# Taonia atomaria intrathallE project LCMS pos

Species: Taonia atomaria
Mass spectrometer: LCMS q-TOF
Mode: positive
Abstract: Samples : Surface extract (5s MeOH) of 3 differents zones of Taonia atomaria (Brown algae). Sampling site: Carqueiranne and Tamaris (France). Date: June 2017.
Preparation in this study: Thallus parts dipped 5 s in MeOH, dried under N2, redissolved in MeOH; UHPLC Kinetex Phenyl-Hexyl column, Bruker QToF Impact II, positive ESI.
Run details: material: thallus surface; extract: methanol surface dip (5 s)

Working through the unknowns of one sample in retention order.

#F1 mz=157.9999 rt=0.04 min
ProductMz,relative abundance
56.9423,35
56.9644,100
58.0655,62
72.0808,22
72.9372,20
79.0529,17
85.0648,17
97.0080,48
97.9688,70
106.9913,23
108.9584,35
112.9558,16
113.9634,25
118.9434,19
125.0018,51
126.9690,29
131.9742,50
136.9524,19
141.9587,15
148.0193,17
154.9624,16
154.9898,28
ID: Likely calcium adduct ion: CaC4H5N3Na+. Estimated probability 0.57.

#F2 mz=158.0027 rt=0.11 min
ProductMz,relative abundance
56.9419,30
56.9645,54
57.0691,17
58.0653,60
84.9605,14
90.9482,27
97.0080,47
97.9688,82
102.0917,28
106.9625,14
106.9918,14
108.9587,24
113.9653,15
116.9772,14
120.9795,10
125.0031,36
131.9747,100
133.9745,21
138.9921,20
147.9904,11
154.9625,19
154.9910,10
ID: Likely iron adduct ion: FeC5H10O2+. Estimated probability 0.92.

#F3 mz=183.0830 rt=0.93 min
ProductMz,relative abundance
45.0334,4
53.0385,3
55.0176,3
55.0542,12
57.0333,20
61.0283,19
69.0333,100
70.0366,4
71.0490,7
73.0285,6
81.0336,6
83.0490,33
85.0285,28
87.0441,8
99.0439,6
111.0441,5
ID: [M+H]+ of C6H14O6; a weak lead is Mannitol, OCC(O)C(O)C(O)C(O)CO or something close to it. Estimated probability 0.57.
Chance of each structure for C6H14O6 [M+H]+: Mannitol, OCC(O)C(O)C(O)C(O)CO (0.57) | 3-[(1S)-1,2-dihydroxyethoxy]butane-1,2,4-triol, OCC(O)OC(CO)C(O)CO (0.06) | hexane-1,1,2,4,5,6-hexol, OCC(O)C(O)CC(O)C(O)O (0.05) | 2-(hydroxymethyl)pentane-1,2,3,4,5-pentol, OCC(O)C(O)C(O)(CO)CO (0.05) | OCC(O)C(O)C(O)CC(O)O (in silico) (0.03) | other (0.24)
Peak formulas, by exact mass: 55.0542 C4H7+ | 57.0333 C3H5O+ | 61.0283 C2H5O2+ | 69.0333 C4H5O+ | 71.0490 C4H7O+ | 73.0285 C3H5O2+ | 81.0336 C5H5O+ | 83.0490 C5H7O+ | 85.0285 C4H5O2+ (C2H10O4 lost) | 87.0441 C4H7O2+ (C2H8O4 lost) | 99.0439 C5H7O2+ (CH8O4 lost) | 111.0441 C6H7O2+ (H8O4 lost)

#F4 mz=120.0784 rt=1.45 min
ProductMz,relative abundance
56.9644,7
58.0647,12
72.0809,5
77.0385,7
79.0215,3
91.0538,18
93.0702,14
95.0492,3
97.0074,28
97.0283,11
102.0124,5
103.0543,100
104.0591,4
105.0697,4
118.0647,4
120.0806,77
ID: Tentative composition C8H10N+. This scan alone may not settle the call. Estimated probability 0.73.
Peak formulas, by exact mass: 77.0385 C6H5+ (C2H5N lost) | 91.0538 C7H7+ (CH3N lost) | 93.0702 C7H9+ (HCN lost) | 103.0543 C8H7+ (NH3 lost) | 120.0806 C8H10N+ (precursor)

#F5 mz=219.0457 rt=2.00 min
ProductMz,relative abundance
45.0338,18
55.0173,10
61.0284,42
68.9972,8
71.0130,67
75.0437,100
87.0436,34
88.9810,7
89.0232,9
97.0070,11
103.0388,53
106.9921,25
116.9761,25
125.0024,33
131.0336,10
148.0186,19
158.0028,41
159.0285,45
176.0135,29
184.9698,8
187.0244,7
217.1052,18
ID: Ion C8H11O7+, likely [M+H]+ of C8H10O7; structure open. This scan alone may not settle the call. Estimated probability 0.70.
Peak formulas, by exact mass: 45.0338 C2H5O+ | 55.0173 C3H3O+ | 61.0284 C2H5O2+ | 68.9972 C3HO2+ | 71.0130 C3H3O2+ | 75.0437 C3H7O2+ | 87.0436 C4H7O2+ | 89.0232 C3H5O3+ | 103.0388 C4H7O3+ | 131.0336 C5H7O4+ (C3H4O3 lost) | 159.0285 C6H7O5+ (C2H4O2 lost) | 187.0244 C7H7O6+ (CH4O lost)

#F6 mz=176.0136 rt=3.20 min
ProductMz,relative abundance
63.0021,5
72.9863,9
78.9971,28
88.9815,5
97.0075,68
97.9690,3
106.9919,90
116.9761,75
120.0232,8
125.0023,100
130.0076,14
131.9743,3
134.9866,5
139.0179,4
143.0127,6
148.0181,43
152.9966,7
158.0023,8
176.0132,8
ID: Likely calcium adduct ion: CaC8H8O2+. Estimated probability 0.65.

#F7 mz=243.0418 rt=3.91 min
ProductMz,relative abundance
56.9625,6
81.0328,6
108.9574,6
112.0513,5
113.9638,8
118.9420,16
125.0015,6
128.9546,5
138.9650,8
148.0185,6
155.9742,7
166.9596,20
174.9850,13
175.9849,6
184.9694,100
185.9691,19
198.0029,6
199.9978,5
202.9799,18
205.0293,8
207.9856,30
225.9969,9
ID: Likely inorganic or metal-containing ion. Estimated probability 0.65.

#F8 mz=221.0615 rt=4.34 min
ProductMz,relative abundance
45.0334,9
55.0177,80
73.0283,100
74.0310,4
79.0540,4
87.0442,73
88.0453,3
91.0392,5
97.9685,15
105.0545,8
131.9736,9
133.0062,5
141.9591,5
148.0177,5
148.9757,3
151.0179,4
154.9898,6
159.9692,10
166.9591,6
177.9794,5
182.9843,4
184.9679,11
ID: Ion C8H13O7+, likely [M+H]+ of C8H12O7; structure open. This scan alone may not settle the call. Estimated probability 0.84.
Peak formulas, by exact mass: 45.0334 C2H5O+ | 55.0177 C3H3O+ | 73.0283 C3H5O2+ | 79.0540 C6H7+ | 87.0442 C4H7O2+ | 91.0392 C3H7O3+ | 105.0545 C4H9O3+

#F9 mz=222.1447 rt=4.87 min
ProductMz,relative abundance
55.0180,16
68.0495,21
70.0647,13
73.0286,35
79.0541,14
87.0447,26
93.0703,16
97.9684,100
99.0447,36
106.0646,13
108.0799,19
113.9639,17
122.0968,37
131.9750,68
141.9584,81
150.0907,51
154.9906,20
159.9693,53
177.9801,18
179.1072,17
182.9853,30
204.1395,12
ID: Tentative composition C13H20NO2+. Much of the strong signal is not assigned to this ion.

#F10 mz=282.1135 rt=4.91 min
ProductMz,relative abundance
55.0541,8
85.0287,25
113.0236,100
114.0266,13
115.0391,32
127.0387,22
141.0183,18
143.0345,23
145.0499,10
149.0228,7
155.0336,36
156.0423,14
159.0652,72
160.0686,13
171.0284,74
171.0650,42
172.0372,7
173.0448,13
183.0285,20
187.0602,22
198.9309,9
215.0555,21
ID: Tentative composition C10H20NO8+. This scan alone may not settle the call. Estimated probability 0.66.
Peak formulas, by exact mass: 55.0541 C4H7+ | 85.0287 C4H5O2+ | 113.0236 C5H5O3+ | 115.0391 C5H7O3+ | 127.0387 C6H7O3+ | 141.0183 C6H5O4+ | 143.0345 C6H7O4+ | 145.0499 C6H9O4+ | 149.0228 C8H5O3+ | 155.0336 C7H7O4+ | 156.0423 C7H8O4+• | 159.0652 C7H11O4+ | 171.0284 C7H7O5+ | 171.0650 C8H11O4+ | 173.0448 C7H9O5+ | 183.0285 C8H7O5+ (C2H13NO3 lost) | 187.0602 C8H11O5+ (C2H9NO3 lost) | 215.0555 C9H11O6+ (CH9NO2 lost)

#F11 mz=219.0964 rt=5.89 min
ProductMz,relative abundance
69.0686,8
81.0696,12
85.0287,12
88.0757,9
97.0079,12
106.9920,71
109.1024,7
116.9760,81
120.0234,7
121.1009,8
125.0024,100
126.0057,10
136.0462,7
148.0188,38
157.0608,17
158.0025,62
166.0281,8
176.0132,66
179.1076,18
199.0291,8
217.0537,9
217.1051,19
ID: Tentative composition C11H16NaO3+. This ion alone may not settle the call. Much of the strong signal is not assigned to this ion.

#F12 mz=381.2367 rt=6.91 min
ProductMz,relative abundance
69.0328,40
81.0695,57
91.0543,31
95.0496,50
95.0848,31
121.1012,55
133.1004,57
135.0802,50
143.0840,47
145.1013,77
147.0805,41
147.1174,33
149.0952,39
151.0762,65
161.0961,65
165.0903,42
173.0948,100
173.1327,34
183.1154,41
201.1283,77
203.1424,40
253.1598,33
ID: Tentative composition C25H33O3+. This scan alone may not settle the call. Estimated probability 0.85.
Peak formulas, by exact mass: 69.0328 C4H5O+ | 81.0695 C6H9+ | 91.0543 C7H7+ | 95.0496 C6H7O+ | 95.0848 C7H11+ | 133.1004 C10H13+ | 135.0802 C9H11O+ | 145.1013 C11H13+ | 147.0805 C10H11O+ | 147.1174 C11H15+ | 149.0952 C10H13O+ | 151.0762 C9H11O2+ | 161.0961 C11H13O+ | 165.0903 C10H13O2+ | 173.1327 C13H17+ | 201.1283 C14H17O+ | 203.1424 C14H19O+

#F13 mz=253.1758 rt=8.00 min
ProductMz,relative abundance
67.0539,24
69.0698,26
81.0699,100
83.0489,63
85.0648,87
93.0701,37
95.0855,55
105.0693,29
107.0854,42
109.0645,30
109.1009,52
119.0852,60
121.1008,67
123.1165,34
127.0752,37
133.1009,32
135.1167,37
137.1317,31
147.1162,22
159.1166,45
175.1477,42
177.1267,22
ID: Tentative composition C15H25O3+. This scan alone may not settle the call. Estimated probability 0.66.
Chance of each structure for C15H24O3 [M+H]+: tricinonoic acid, C=C(C=CC(CCC(C)=O)C(C)C)CCC(=O)O (0.09) | 7-methylidene-10-oxo-4-propan-2-ylundec-5-enoic acid, C=C(C=CC(CCC(=O)O)C(C)C)CCC(C)=O (0.05) | other (0.86)
Peak formulas, by exact mass: 67.0539 C5H7+ | 69.0698 C5H9+ | 81.0699 C6H9+ | 83.0489 C5H7O+ | 85.0648 C5H9O+ | 93.0701 C7H9+ | 95.0855 C7H11+ | 105.0693 C8H9+ | 107.0854 C8H11+ | 109.0645 C7H9O+ | 109.1009 C8H13+ | 119.0852 C9H11+ | 123.1165 C9H15+ | 127.0752 C7H11O2+ | 133.1009 C10H13+ | 135.1167 C10H15+ | 137.1317 C10H17+ | 147.1162 C11H15+ | 159.1166 C12H15+ (C3H10O3 lost) | 175.1477 C13H19+ (C2H6O3 lost) | 177.1267 C12H17O+ (C3H8O2 lost)

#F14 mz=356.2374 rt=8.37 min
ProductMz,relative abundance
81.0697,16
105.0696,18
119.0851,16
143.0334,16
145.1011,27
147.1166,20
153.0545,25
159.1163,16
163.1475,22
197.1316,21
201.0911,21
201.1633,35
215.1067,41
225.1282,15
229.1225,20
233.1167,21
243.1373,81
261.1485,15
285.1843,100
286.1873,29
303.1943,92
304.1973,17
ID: Tentative composition C17H35NNaO5+. This ion alone may not settle the call.

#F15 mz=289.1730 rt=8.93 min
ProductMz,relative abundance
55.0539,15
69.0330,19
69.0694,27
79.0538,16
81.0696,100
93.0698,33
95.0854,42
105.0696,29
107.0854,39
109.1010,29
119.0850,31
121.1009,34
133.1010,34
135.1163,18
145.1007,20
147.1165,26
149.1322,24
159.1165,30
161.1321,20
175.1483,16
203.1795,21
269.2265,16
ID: Tentative composition C13H25N2O5+. This spectrum alone may not be enough to confirm it. Estimated probability 0.55.
Peak formulas, by exact mass: 55.0539 C4H7+ | 69.0330 C4H5O+ | 69.0694 C5H9+ | 79.0538 C6H7+ | 81.0696 C6H9+ | 93.0698 C7H9+ | 95.0854 C7H11+ | 105.0696 C8H9+ | 107.0854 C8H11+ | 109.1010 C8H13+ | 119.0850 C9H11+ | 133.1010 C10H13+ | 135.1163 C10H15+ | 145.1007 C11H13+ | 147.1165 C11H15+ | 149.1322 C11H17+ | 159.1165 C12H15+ | 161.1321 C12H17+

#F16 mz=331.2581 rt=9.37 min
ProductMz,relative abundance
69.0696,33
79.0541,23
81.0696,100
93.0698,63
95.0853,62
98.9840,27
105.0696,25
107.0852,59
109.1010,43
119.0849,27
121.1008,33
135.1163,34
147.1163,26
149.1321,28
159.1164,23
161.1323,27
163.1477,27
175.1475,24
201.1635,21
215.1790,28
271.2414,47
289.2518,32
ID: Ion C22H35O2+, likely [M+H]+ of C22H34O2; structure open. Estimated probability 0.82.
Peak formulas, by exact mass: 69.0696 C5H9+ | 79.0541 C6H7+ | 81.0696 C6H9+ | 93.0698 C7H9+ | 95.0853 C7H11+ | 105.0696 C8H9+ | 107.0852 C8H11+ | 109.1010 C8H13+ | 119.0849 C9H11+ | 135.1163 C10H15+ | 147.1163 C11H15+ | 149.1321 C11H17+ | 159.1164 C12H15+ | 161.1323 C12H17+ | 163.1477 C12H19+ | 175.1475 C13H19+ | 201.1635 C15H21+ | 215.1790 C16H23+ | 271.2414 C20H31+ (C2H4O2 lost) | 289.2518 C20H33O+ (C2H2O lost)

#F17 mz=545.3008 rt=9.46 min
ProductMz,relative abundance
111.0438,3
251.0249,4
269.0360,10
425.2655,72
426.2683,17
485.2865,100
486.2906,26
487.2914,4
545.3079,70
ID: Tentative composition C29H46NaO8+. Estimated probability 0.53.
Chance of each structure for C29H46O8 [M+Na]+: COC(=O)CCC(C)C1CCC2C3C(O)C(O)C4CC(OC(C)=O)CCC4(C)C3CC(OC(C)=O)C12C (0.14) | COCOC1CCC2(C)C(C1)CC(OC(C)=O)C1C2CC(OC(C)=O)C2(C)C1CCC2C1(C)OCCO1 (0.06) | COC(=O)CCC(C)C1CCC2C3C(OC(C)=O)CC4CC(O)CC(O)C4(C)C3CC(OC(C)=O)C12C (0.05) | COC(=O)CCC(C)C1(O)CCC2C3C(OC(C)=O)CC4(O)CC(OC(C)=O)CCC4(C)C3CCC21C (0.04) | other (0.71)
Peak formulas, by exact mass: 425.2655 C25H38NaO4+ | 485.2865 C27H42NaO6+ (C2H4O2 lost) | 545.3079 C29H46NaO8+ (precursor)

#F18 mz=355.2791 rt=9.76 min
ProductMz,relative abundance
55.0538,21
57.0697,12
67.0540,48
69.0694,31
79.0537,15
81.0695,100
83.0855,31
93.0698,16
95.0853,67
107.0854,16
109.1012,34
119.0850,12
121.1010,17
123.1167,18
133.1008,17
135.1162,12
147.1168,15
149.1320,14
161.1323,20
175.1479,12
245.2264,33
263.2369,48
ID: Ion C21H39O4+, likely [M+H]+ of C21H38O4; structure open. Estimated probability 0.97.
Peak formulas, by exact mass: 55.0538 C4H7+ | 57.0697 C4H9+ | 67.0540 C5H7+ | 69.0694 C5H9+ | 79.0537 C6H7+ | 81.0695 C6H9+ | 83.0855 C6H11+ | 93.0698 C7H9+ | 95.0853 C7H11+ | 107.0854 C8H11+ | 109.1012 C8H13+ | 119.0850 C9H11+ | 123.1167 C9H15+ | 133.1008 C10H13+ | 135.1162 C10H15+ | 147.1168 C11H15+ | 149.1320 C11H17+ | 161.1323 C12H17+ | 175.1479 C13H19+ | 245.2264 C18H29+ | 263.2369 C18H31O+ (C3H8O3 lost)

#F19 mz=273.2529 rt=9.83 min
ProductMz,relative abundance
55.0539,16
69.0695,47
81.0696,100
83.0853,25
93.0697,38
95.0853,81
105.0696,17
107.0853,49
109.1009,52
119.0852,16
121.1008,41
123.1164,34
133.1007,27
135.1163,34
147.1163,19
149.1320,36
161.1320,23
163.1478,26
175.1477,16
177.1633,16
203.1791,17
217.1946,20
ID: Ion formula C20H33+; adduct and structure open. This scan alone may not settle the call. Estimated probability 0.92.
Peak formulas, by exact mass: 55.0539 C4H7+ | 69.0695 C5H9+ | 81.0696 C6H9+ | 83.0853 C6H11+ | 93.0697 C7H9+ | 95.0853 C7H11+ | 105.0696 C8H9+ | 107.0853 C8H11+ | 109.1009 C8H13+ | 119.0852 C9H11+ | 123.1164 C9H15+ | 133.1007 C10H13+ | 135.1163 C10H15+ | 147.1163 C11H15+ | 149.1320 C11H17+ | 161.1320 C12H17+ | 163.1478 C12H19+ | 175.1477 C13H19+ (C7H14 lost) | 177.1633 C13H21+ (C7H12 lost) | 203.1791 C15H23+ (C5H10 lost) | 217.1946 C16H25+ (C4H8 lost)

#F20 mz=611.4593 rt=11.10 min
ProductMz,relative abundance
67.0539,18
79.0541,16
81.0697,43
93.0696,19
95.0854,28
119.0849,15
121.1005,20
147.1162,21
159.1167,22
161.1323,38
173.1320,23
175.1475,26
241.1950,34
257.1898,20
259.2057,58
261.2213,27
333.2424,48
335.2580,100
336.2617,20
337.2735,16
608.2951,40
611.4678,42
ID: Tentative composition C39H63O5+. This scan alone may not settle the call. Estimated probability 0.87.
Peak formulas, by exact mass: 67.0539 C5H7+ | 79.0541 C6H7+ | 81.0697 C6H9+ | 93.0696 C7H9+ | 95.0854 C7H11+ | 119.0849 C9H11+ | 147.1162 C11H15+ | 159.1167 C12H15+ | 161.1323 C12H17+ | 173.1320 C13H17+ | 175.1475 C13H19+ | 241.1950 C18H25+ | 257.1898 C18H25O+ | 259.2057 C18H27O+ | 261.2213 C18H29O+ | 333.2424 C21H33O3+ | 335.2580 C21H35O3+ | 337.2735 C21H37O3+ | 611.4678 C39H63O5+ (precursor)

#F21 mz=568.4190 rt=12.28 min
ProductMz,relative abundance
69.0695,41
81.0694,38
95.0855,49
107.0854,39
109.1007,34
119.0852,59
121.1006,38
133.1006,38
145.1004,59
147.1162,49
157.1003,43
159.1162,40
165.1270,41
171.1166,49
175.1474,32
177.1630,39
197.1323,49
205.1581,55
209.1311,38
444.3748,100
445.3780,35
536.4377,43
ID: Tentative composition C40H55O2+. The selected precursor is its M+1 isotope peak. Estimated probability 0.72.

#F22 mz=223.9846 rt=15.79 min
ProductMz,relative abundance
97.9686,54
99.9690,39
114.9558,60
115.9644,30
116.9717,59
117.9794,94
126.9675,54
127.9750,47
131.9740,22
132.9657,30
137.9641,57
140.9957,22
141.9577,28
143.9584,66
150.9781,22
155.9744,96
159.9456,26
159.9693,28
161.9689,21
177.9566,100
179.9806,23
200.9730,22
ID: Likely inorganic or metal-containing ion. Estimated probability 0.80.
